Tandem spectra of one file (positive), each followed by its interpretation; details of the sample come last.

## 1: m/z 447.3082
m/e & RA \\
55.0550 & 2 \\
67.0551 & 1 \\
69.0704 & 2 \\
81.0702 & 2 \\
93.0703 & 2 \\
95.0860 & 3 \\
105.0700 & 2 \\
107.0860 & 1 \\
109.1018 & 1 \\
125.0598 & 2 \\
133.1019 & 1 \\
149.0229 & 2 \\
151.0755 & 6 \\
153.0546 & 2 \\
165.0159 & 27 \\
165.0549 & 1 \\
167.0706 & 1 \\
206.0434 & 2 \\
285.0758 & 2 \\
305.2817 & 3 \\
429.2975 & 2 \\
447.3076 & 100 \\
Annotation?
Best ion formula, uncertain: C25H44NaO5+. Energy setting: 27.5.
Peak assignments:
447.3076 C25H44NaO5+ precursor
429.2975 C25H42NaO4+
305.2817 C19H38NaO+
167.0706 C9H11O3+
165.0549 C9H9O3+
165.0159 C6H6NaO4+
153.0546 C8H9O3+
151.0755 C9H11O2+
149.0229 C8H5O3+
133.1019 C10H13+
125.0598 C7H9O2+
109.1018 C8H13+
107.0860 C8H11+
105.0700 C8H9+
95.0860 C7H11+
93.0703 C7H9+
81.0702 C6H9+
69.0704 C5H9+
67.0551 C5H7+
55.0550 C4H7+

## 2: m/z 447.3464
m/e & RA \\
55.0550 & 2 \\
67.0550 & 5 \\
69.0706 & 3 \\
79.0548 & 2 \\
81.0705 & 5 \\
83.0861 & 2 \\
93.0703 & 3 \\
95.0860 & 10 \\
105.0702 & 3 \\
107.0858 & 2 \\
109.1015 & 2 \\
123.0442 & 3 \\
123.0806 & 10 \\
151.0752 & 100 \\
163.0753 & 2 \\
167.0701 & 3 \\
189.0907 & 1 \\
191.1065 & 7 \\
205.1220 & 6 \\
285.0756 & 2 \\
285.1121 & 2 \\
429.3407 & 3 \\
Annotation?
[M+H]+ of C28H46O4; a weak lead is 13'-Carboxy-gamma-tocopherol, Cc1c(O)cc2c(c1C)OC(C)(CCCC(C)CCCC(C)CCCC(C)C(=O)O)CC2 or something close to it. Likely class: Prenol lipids. Energy setting: 27.5.
Candidates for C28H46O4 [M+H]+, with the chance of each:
13'-Carboxy-gamma-tocopherol, Cc1c(O)cc2c(c1C)OC(C)(CCCC(C)CCCC(C)CCCC(C)C(=O)O)CC2: 0.50
CC1=C(C)C(=O)C(CCC(C)CCCC(C)CCCC(C)CCCC(C)C(=O)O)=CC1=O: 0.11
COc1cc(C)c2c(c1)CCC(C)(CCCC(C)CCCC(C)CCCC(C)C(=O)O)O2: 0.03
not listed: 0.36
Peak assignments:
205.1220 C13H17O2+
191.1065 C12H15O2+
151.0752 C9H11O2+
123.0806 C8H11O+
95.0860 C7H11+
81.0705 C6H9+
67.0550 C5H7+

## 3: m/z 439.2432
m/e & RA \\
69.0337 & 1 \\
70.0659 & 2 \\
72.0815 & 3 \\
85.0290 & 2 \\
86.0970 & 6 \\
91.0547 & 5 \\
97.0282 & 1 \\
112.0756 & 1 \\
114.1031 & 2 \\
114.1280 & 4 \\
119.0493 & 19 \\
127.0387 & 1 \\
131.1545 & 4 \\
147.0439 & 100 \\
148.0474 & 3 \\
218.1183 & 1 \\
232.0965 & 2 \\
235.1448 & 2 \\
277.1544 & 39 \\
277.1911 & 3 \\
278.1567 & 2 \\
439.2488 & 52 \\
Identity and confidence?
Ranked ion formulas (unconfirmed): C22H35N2O7+ (87% of fragment height). Assuming C22H35N2O7+: fragment formulas: 277.1544 C15H21N2O3+, 147.0439 C9H7O2+, 119.0493 C8H7O+, 114.1280 C7H16N+, 91.0547 C7H7+, 86.0970 C5H12N+. Energy setting: 27.5.

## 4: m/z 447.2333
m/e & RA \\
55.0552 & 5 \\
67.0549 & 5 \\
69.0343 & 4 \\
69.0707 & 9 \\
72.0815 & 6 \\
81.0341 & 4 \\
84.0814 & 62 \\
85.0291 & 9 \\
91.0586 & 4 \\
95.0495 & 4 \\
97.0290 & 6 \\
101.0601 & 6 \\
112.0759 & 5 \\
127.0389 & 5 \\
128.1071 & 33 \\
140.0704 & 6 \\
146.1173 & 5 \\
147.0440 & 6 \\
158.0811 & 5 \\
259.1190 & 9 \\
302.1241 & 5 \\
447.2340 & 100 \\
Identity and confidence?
Ranked ion formulas (unconfirmed): C20H35N2O9+ (78% of fragment height). By mass alone: 158.0811 C7H12NO3+, 146.1173 C7H16NO2+, 140.0704 C7H10NO2+, 128.1071 C7H14NO+, 127.0389 C6H7O3+, 112.0759 C6H10NO+, 101.0601 C5H9O2+, 97.0290 C5H5O2+, 95.0495 C6H7O+, 85.0291 C4H5O2+, 84.0814 C5H10N+, 81.0341 C5H5O+, 72.0815 C4H10N+. Possible markers: 84.0814 (lysine or pipecolate immonium). Energy setting: 27.5.

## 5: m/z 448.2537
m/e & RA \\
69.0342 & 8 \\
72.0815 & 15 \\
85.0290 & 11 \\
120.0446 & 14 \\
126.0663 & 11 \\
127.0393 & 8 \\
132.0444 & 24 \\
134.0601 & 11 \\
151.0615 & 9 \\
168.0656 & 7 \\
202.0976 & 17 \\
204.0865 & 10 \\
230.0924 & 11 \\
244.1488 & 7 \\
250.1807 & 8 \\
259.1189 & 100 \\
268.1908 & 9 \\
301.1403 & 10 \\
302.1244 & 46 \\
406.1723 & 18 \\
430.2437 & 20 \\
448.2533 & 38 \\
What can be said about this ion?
Best ion formula, uncertain: C21H38NO9+. This spectrum alone may not be enough to confirm it. Energy setting: 27.5.

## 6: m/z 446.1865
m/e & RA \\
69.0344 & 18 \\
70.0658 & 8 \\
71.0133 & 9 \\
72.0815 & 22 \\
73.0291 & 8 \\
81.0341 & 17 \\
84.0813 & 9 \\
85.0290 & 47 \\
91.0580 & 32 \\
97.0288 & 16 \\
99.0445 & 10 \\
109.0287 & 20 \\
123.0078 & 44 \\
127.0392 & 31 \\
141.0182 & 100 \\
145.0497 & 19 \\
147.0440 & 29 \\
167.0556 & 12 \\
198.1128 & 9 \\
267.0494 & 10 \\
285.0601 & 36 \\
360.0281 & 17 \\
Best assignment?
Best ion formula, uncertain: C16H32NO13+. Energy setting: 27.5.
Peak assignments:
198.1128 C10H16NO3+
167.0556 C5H11O6+
147.0440 C9H7O2+
145.0497 C6H9O4+
141.0182 C6H5O4+
127.0392 C6H7O3+
109.0287 C6H5O2+
99.0445 C5H7O2+
97.0288 C5H5O2+
85.0290 C4H5O2+
81.0341 C5H5O+
73.0291 C3H5O2+
71.0133 C3H3O2+
69.0344 C4H5O+

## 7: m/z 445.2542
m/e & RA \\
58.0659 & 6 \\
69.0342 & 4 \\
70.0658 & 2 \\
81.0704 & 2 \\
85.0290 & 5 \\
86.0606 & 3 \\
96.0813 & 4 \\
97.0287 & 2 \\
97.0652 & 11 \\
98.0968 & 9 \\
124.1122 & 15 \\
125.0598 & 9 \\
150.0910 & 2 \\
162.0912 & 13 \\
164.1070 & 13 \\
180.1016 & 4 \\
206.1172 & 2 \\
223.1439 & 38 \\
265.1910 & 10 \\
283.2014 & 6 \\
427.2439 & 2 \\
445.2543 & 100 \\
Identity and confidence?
Ranked ion formulas (unconfirmed): C21H37N2O8+ (95% of fragment height). Top candidate: [M+H]+ of C21H36N2O8. Assuming C21H37N2O8+: peaks explained: 427.2439 C21H35N2O7+, 283.2014 C15H27N2O3+, 265.1910 C15H25N2O2+, 223.1439 C12H19N2O2+, 206.1172 C12H16NO2+, 180.1016 C10H14NO2+, 164.1070 C10H14NO+, 162.0912 C10H12NO+, 150.0910 C9H12NO+, 125.0598 C7H9O2+, 124.1122 C8H14N+, 98.0968 C6H12N+, 97.0652 C6H9O+, 97.0287 C5H5O2+, 96.0813 C6H10N+, 86.0606 C4H8NO+, 85.0290 C4H5O2+, 81.0704 C6H9+, 70.0658 C4H8N+, 69.0342 C4H5O+, 58.0659 C3H8N+. Mass differences fit C6H10O5 to 283.2014, C6H12O6 to 265.1910. Energy setting: 27.5.

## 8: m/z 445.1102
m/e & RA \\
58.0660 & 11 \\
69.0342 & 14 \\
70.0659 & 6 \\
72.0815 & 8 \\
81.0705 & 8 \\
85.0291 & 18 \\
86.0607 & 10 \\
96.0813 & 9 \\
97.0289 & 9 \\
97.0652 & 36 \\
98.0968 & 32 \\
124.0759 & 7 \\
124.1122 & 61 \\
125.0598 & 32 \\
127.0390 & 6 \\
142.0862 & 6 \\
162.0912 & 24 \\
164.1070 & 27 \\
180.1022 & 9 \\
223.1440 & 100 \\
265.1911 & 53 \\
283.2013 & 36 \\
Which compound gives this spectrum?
By mass alone: 164.1070 C10H14NO+, 142.0862 C7H12NO2+, 127.0390 C6H7O3+, 125.0598 C7H9O2+, 124.1122 C8H14N+, 124.0759 C7H10NO+, 98.0968 C6H12N+, 97.0652 C6H9O+, 97.0289 C5H5O2+, 96.0813 C6H10N+, 86.0607 C4H8NO+, 85.0291 C4H5O2+, 81.0705 C6H9+, 72.0815 C4H10N+. Energy setting: 27.5.

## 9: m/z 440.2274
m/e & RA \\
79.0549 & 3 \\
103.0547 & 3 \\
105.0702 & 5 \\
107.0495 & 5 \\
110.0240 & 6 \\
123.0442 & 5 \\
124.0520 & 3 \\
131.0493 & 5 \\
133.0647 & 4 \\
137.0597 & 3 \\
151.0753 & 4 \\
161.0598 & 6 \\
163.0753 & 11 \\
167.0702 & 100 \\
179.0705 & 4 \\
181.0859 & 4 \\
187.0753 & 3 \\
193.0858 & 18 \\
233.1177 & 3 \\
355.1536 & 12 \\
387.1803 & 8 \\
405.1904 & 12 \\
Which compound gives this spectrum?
[M+NH4]+ of C22H30O8; best candidate, uncertain: 5,5'-Dimethoxysecoisolariciresinol, COc1cc(CC(CO)C(CO)Cc2cc(OC)c(O)c(OC)c2)cc(OC)c1O. Likely class: Dibenzylbutane lignans. Energy setting: 27.5.
Candidates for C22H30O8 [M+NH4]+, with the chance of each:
5,5'-Dimethoxysecoisolariciresinol, COc1cc(CC(CO)C(CO)Cc2cc(OC)c(O)c(OC)c2)cc(OC)c1O: 0.53
not listed: 0.47
Peak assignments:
405.1904 C22H29O7+
387.1803 C22H27O6+
355.1536 C21H23O5+
193.0858 C11H13O3+
167.0702 C9H11O3+
163.0753 C10H11O2+
161.0598 C10H9O2+
133.0647 C9H9O+
131.0493 C9H7O+
123.0442 C7H7O2+
107.0495 C7H7O+
105.0702 C8H9+

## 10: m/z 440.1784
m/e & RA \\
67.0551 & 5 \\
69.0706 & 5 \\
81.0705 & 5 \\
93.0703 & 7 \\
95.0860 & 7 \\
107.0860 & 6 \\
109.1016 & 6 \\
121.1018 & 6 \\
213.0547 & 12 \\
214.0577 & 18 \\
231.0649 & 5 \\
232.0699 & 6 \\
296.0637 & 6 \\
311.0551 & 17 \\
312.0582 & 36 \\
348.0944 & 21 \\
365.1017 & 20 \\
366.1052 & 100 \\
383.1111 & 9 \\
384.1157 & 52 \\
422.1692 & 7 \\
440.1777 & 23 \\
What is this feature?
Best ion formula, uncertain: C21H25F3N3O4+. Energy setting: 27.5.
Peak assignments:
440.1777 C21H25F3N3O4+ precursor
422.1692 C21H23F3N3O3+
384.1157 C17H17F3N3O4+
366.1052 C17H15F3N3O3+
312.0582 C13H9F3N3O3+
311.0551 C18H8F3NO+•
296.0637 C13H9F3N3O2+
232.0699 C9H9F3N3O+
231.0649 C13H11O4+
213.0547 C13H9O3+
109.1016 C8H13+
95.0860 C7H11+
81.0705 C6H9+
69.0706 C5H9+
67.0551 C5H7+

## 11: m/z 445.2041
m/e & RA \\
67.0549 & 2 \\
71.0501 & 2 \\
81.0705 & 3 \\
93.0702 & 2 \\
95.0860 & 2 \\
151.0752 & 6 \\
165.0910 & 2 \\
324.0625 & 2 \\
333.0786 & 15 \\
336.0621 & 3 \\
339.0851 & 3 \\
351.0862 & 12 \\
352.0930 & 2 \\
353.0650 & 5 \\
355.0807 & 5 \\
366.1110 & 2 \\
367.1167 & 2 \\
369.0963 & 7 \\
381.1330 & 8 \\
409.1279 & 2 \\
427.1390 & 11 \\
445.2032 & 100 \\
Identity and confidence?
By mass alone: 95.0860 C7H11+, 93.0702 C7H9+, 81.0705 C6H9+. Energy setting: 27.5.

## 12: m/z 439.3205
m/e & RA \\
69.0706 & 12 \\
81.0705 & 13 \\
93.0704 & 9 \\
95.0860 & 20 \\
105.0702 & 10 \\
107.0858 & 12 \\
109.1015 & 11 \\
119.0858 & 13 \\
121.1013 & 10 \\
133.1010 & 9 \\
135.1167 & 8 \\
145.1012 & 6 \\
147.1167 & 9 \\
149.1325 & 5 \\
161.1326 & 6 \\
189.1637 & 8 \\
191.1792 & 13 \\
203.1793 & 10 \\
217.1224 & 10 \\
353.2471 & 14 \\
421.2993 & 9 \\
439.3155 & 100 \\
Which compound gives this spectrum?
Ranked ion formulas (unconfirmed): C29H43O3+ (90% of fragment height). Assuming C29H43O3+: fragments: 353.2471 C24H33O2+, 217.1224 C14H17O2+, 203.1793 C15H23+, 191.1792 C14H23+, 189.1637 C14H21+, 161.1326 C12H17+, 149.1325 C11H17+, 147.1167 C11H15+, 145.1012 C11H13+, 135.1167 C10H15+, 133.1010 C10H13+, 121.1013 C9H13+, 119.0858 C9H11+, 109.1015 C8H13+, 107.0858 C8H11+, 105.0702 C8H9+, 95.0860 C7H11+, 93.0704 C7H9+, 81.0705 C6H9+, 69.0706 C5H9+. Energy setting: 27.5.

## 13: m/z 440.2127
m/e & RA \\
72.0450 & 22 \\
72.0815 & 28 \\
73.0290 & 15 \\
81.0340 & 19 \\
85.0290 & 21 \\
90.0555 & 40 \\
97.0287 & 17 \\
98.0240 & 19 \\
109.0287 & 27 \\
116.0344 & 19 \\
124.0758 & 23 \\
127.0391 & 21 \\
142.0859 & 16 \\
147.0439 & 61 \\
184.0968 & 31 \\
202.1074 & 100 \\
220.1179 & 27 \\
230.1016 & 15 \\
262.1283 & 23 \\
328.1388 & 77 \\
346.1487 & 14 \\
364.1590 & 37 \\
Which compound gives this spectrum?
C18H34NO11+; most likely C18H33NO11 as [M+H]+. No structure assigned. Energy setting: 27.5.
Peak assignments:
346.1487 C15H24NO8+
328.1388 C15H22NO7+
262.1283 C11H20NO6+
230.1016 C10H16NO5+
220.1179 C9H18NO5+
202.1074 C9H16NO4+
184.0968 C9H14NO3+
147.0439 C9H7O2+
142.0859 C7H12NO2+
127.0391 C6H7O3+
124.0758 C7H10NO+
116.0344 C4H6NO3+
109.0287 C6H5O2+
98.0240 C4H4NO2+
97.0287 C5H5O2+
90.0555 C3H8NO2+
85.0290 C4H5O2+
81.0340 C5H5O+
73.0290 C3H5O2+
72.0815 C4H10N+
72.0450 C3H6NO+

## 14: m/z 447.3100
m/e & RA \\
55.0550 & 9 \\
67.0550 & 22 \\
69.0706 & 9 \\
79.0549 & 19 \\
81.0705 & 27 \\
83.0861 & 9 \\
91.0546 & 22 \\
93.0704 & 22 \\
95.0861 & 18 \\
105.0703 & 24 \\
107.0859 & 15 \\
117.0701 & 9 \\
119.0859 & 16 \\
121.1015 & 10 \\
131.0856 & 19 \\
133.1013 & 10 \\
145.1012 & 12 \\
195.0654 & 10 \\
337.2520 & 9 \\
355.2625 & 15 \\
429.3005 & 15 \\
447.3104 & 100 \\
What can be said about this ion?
C27H43O5+; most likely C27H42O5 as [M+H]+. No structure assigned. Likely class: Steroids and steroid derivatives. Energy setting: 27.5.
Peak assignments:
447.3104 C27H43O5+ precursor
429.3005 C27H41O4+
355.2625 C24H35O2+
337.2520 C24H33O+
195.0654 C10H11O4+
145.1012 C11H13+
133.1013 C10H13+
131.0856 C10H11+
121.1015 C9H13+
119.0859 C9H11+
117.0701 C9H9+
107.0859 C8H11+
105.0703 C8H9+
95.0861 C7H11+
93.0704 C7H9+
91.0546 C7H7+
83.0861 C6H11+
81.0705 C6H9+
79.0549 C6H7+
69.0706 C5H9+
67.0550 C5H7+
55.0550 C4H7+

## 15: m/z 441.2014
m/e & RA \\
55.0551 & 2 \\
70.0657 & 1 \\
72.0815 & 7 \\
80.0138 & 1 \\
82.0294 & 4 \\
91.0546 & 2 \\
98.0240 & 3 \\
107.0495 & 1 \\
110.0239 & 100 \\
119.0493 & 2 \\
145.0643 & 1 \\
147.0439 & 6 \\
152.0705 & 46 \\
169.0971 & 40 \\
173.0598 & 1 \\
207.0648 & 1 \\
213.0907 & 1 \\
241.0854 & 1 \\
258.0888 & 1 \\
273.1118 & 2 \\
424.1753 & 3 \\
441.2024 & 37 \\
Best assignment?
C24H29N2O6+; most likely C24H28N2O6 as [M+H]+. No structure assigned. Energy setting: 27.5.
Peak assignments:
441.2024 C24H29N2O6+ precursor
169.0971 C8H13N2O2+
152.0705 C8H10NO2+
147.0439 C9H7O2+
110.0239 C5H4NO2+
72.0815 C4H10N+

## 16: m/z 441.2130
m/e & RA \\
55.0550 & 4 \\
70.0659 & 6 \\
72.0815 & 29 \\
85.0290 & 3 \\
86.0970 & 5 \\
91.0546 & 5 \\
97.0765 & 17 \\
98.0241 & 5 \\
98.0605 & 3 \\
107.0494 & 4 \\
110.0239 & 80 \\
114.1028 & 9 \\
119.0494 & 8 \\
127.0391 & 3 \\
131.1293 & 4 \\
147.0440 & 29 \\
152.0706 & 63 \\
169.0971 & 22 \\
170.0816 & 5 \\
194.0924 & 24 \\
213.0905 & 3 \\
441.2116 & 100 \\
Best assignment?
C23H29N4O5+; most likely C23H28N4O5 as [M+H]+. No structure assigned. Energy setting: 27.5.
Peak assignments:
441.2116 C23H29N4O5+ precursor
213.0905 C14H13O2+
194.0924 C9H12N3O2+
170.0816 C8H12NO3+
169.0971 C8H13N2O2+
152.0706 C8H10NO2+
147.0440 C9H7O2+
131.1293 C5H15N4+
119.0494 C8H7O+
114.1028 C5H12N3+
110.0239 C5H4NO2+
107.0494 C7H7O+
98.0241 C4H4NO2+
97.0765 C5H9N2+
91.0546 C7H7+
86.0970 C5H12N+
85.0290 C4H5O2+
72.0815 C4H10N+
70.0659 C4H8N+
55.0550 C4H7+

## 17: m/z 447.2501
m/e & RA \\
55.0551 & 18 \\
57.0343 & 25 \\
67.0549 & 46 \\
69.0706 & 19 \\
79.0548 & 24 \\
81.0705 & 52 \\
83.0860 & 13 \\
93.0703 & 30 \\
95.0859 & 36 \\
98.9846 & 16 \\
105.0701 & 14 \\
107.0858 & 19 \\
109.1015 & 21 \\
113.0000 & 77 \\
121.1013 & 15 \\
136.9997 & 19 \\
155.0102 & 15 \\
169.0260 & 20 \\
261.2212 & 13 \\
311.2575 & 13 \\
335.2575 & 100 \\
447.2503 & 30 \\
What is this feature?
Best ion formula, uncertain: C22H40O7P+. Energy setting: 27.5.
Candidates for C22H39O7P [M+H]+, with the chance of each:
CCC=CCC=CCC=CCCCCCCCC(=O)OCC(O)COP(=O)(O)OC (in silico): 0.17
not listed: 0.83
Peak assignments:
447.2503 C22H40O7P+ precursor
335.2575 C21H35O3+
311.2575 C19H35O3+
261.2212 C18H29O+
169.0260 C4H10O5P+
155.0102 C3H8O5P+
136.9997 C3H6O4P+
121.1013 C9H13+
113.0000 CH6O4P+
109.1015 C8H13+
107.0858 C8H11+
105.0701 C8H9+
98.9846 H4O4P+
95.0859 C7H11+
93.0703 C7H9+
83.0860 C6H11+
81.0705 C6H9+
79.0548 C6H7+
69.0706 C5H9+
67.0549 C5H7+
57.0343 C3H5O+
55.0551 C4H7+

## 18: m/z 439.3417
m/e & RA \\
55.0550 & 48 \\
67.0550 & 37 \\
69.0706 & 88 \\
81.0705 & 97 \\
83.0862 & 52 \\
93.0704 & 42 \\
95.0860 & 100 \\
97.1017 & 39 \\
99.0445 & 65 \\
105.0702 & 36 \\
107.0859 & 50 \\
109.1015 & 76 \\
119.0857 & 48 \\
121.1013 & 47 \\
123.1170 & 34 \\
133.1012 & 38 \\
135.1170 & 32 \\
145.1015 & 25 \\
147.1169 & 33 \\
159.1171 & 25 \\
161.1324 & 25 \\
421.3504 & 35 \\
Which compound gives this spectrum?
Best ion formula, uncertain: C26H47O5+. This spectrum alone may not be enough to confirm it. Energy setting: 27.5.
Candidates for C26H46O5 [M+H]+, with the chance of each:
CCCCCCCCCCCCCCCCCC=C1CC(CO)(COC(C)=O)OC1=O: 0.21
not listed: 0.79
Peak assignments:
161.1324 C12H17+
159.1171 C12H15+
147.1169 C11H15+
145.1015 C11H13+
135.1170 C10H15+
133.1012 C10H13+
123.1170 C9H15+
121.1013 C9H13+
119.0857 C9H11+
109.1015 C8H13+
107.0859 C8H11+
105.0702 C8H9+
99.0445 C5H7O2+
97.1017 C7H13+
95.0860 C7H11+
93.0704 C7H9+
83.0862 C6H11+
81.0705 C6H9+
69.0706 C5H9+
67.0550 C5H7+
55.0550 C4H7+

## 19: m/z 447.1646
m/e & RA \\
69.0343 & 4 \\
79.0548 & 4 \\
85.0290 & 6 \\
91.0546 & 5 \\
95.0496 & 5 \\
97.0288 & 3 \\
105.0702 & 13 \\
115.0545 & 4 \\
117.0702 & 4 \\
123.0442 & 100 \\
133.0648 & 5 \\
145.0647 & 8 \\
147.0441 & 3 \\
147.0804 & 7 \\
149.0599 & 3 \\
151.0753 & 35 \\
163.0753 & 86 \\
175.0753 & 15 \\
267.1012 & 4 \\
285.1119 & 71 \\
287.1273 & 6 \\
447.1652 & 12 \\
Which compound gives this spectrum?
Best ion formula, uncertain: C23H27O9+. Energy setting: 27.5.
Peak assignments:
447.1652 C23H27O9+ precursor
287.1273 C17H19O4+
285.1119 C17H17O4+
175.0753 C11H11O2+
163.0753 C10H11O2+
151.0753 C9H11O2+
147.0804 C10H11O+
145.0647 C10H9O+
133.0648 C9H9O+
123.0442 C7H7O2+
117.0702 C9H9+
115.0545 C9H7+
105.0702 C8H9+
95.0496 C6H7O+
91.0546 C7H7+
85.0290 C4H5O2+
79.0548 C6H7+

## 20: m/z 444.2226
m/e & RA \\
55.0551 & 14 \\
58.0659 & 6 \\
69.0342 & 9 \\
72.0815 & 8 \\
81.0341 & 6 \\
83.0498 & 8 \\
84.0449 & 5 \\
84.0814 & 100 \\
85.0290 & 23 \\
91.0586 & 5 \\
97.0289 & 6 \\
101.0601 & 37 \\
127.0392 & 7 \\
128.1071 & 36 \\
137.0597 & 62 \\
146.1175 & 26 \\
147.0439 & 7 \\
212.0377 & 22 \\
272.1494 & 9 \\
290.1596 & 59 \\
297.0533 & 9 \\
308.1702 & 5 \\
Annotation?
Ranked ion formulas (unconfirmed): C21H34NO9+ (77% of fragment height). Assuming C21H34NO9+: fragments: 308.1702 C13H26NO7+, 290.1596 C13H24NO6+, 272.1494 C13H22NO5+, 147.0439 C9H7O2+, 137.0597 C8H9O2+, 127.0392 C6H7O3+, 101.0601 C5H9O2+, 97.0289 C5H5O2+, 85.0290 C4H5O2+, 83.0498 C5H7O+, 81.0341 C5H5O+, 69.0342 C4H5O+, 55.0551 C4H7+. Energy setting: 27.5.

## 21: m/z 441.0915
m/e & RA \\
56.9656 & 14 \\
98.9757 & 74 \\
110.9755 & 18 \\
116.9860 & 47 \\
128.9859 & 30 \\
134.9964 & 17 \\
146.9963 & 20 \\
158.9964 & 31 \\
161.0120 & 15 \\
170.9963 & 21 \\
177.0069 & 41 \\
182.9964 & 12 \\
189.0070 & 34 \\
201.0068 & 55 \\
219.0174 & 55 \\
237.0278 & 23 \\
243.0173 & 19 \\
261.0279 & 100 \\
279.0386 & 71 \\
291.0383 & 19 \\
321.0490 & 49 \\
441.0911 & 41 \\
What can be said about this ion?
Reads as metal adduct ion. Energy setting: 27.5.

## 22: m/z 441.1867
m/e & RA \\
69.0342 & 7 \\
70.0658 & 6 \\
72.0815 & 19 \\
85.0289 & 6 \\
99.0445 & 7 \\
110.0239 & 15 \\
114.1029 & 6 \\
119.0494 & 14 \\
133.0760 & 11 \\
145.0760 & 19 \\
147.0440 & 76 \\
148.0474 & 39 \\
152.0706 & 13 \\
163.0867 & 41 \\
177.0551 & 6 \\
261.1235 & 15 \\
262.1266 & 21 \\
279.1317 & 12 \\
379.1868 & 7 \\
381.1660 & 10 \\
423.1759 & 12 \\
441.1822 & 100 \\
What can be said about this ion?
Ranked ion formulas (unconfirmed): C20H29N2O9+ (82% of fragment height). Top candidate: [M+H]+ of C20H28N2O9. Assuming C20H29N2O9+: fragments: 423.1759 C20H27N2O8+, 381.1660 C18H25N2O7+, 379.1868 C19H27N2O6+, 261.1235 C14H17N2O3+, 177.0551 C10H9O3+, 163.0867 C9H11N2O+, 152.0706 C8H10NO2+, 147.0440 C9H7O2+, 145.0760 C9H9N2+, 133.0760 C8H9N2+, 119.0494 C8H7O+, 110.0239 C5H4NO2+, 99.0445 C5H7O2+, 85.0289 C4H5O2+, 72.0815 C4H10N+, 70.0658 C4H8N+, 69.0342 C4H5O+. Mass differences fit H2O to 423.1759, C2H4O2 to 381.1660, C6H12O6 to 261.1235. Energy setting: 27.5.

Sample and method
Source given for the study: Ormosia hosiei
Mass spectrometer: Q Exactive
Project: Reference metabolome of Ormosia hosiei, several tissues, redundant spectra removed
